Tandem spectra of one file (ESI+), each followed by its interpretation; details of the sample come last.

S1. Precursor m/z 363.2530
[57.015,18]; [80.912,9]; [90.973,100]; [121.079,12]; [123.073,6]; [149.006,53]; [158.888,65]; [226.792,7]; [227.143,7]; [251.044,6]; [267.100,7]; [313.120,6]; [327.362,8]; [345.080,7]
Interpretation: Best ion formula, uncertain: C22H35O4+. Some main peaks are unassigned, so the spectrum may be mixed. tR 529 s.

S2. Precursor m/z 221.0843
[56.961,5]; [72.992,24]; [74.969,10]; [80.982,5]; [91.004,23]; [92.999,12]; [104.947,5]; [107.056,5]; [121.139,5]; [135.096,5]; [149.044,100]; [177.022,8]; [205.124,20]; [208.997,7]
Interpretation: No formula scored well. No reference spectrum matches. tR 529 s.

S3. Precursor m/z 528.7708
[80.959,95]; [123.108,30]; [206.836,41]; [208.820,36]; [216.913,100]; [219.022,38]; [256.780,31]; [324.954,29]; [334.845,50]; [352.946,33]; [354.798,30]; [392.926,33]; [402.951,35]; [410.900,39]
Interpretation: Likely inorganic or metal-containing ion. Confidence 0.65. tR 530 s.

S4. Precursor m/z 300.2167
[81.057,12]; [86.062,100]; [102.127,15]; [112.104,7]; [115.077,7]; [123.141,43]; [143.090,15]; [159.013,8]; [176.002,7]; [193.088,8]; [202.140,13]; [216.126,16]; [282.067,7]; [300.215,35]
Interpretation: Composition C16H30NO4+; not identified further. This scan alone may not settle the call. Some main peaks are unassigned, so the spectrum may be mixed. tR 530 s.

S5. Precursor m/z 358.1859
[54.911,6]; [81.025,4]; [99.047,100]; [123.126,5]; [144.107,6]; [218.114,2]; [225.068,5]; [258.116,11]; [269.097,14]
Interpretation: Composition C17H28NO7+; not identified further. This scan alone may not settle the call. Some main peaks are unassigned, so the spectrum may be mixed. tR 530 s.

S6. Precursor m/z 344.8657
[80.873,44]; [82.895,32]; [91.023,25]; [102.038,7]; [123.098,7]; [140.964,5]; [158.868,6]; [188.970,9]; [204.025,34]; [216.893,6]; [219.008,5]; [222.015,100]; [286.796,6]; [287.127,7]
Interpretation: Likely inorganic or metal-containing ion. This scan alone may not settle the call. Confidence 0.78. tR 530 s.

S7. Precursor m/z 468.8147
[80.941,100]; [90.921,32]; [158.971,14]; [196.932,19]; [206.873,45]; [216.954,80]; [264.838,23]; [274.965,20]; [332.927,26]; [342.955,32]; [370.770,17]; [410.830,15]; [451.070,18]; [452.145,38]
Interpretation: Likely inorganic or metal-containing ion. Confidence 0.65. tR 530 s.

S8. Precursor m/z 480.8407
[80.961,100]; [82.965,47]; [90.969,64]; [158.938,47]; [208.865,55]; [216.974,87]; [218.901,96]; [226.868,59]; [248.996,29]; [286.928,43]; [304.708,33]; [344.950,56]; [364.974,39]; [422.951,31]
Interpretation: Likely inorganic or metal-containing ion. Confidence 0.65. tR 530 s.

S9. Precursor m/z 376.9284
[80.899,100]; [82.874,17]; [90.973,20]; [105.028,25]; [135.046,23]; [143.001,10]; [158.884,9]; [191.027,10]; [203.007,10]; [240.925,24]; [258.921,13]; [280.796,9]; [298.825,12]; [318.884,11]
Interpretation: Likely inorganic or metal-containing ion. Confidence 0.65. tR 530 s.

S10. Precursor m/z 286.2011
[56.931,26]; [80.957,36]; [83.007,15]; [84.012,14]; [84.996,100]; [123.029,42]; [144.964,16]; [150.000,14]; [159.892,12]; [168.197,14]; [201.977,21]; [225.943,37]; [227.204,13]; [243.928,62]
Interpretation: No formula scored well. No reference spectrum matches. tR 531 s.

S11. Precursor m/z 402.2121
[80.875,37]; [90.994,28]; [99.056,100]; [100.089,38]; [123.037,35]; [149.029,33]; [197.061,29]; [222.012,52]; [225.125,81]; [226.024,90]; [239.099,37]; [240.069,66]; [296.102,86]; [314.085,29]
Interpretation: Likely siloxane background ion. This scan alone may not settle the call. Confidence 0.93. tR 531 s.

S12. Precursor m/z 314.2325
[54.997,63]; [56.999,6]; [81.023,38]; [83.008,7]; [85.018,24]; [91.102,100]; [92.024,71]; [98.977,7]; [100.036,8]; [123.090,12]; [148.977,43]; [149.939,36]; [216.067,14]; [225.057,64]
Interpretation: Best ion formula, uncertain: C17H32NO4+. This scan alone may not settle the call. Some main peaks are unassigned, so the spectrum may be mixed. tR 531 s.

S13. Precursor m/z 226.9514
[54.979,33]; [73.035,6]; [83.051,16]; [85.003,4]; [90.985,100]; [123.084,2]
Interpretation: Likely inorganic or metal-containing ion. This scan alone may not settle the call. Confidence 0.78. tR 531 s.

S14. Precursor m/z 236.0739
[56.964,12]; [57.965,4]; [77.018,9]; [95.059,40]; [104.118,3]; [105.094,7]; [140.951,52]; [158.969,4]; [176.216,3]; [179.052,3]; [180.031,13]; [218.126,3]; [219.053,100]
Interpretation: Composition C12H14NO2S+; not identified further. This scan alone may not settle the call. Some main peaks are unassigned, so the spectrum may be mixed. tR 531 s.

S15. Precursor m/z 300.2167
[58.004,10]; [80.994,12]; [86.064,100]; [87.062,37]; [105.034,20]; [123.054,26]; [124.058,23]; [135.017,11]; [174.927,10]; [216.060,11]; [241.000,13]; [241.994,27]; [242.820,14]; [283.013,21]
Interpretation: Best ion formula, uncertain: C16H30NO4+. Some main peaks are unassigned, so the spectrum may be mixed. tR 531 s.

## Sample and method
Source: Homo sapiens
Mass spectrometer: Orbitrap Eclipse
Material: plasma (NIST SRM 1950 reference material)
Method: MS/MS in quadrupole linear ion trap
Dataset: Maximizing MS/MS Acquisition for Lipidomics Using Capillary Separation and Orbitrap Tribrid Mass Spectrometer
Tags: lipidomics, nanoLC, tribrid instrument
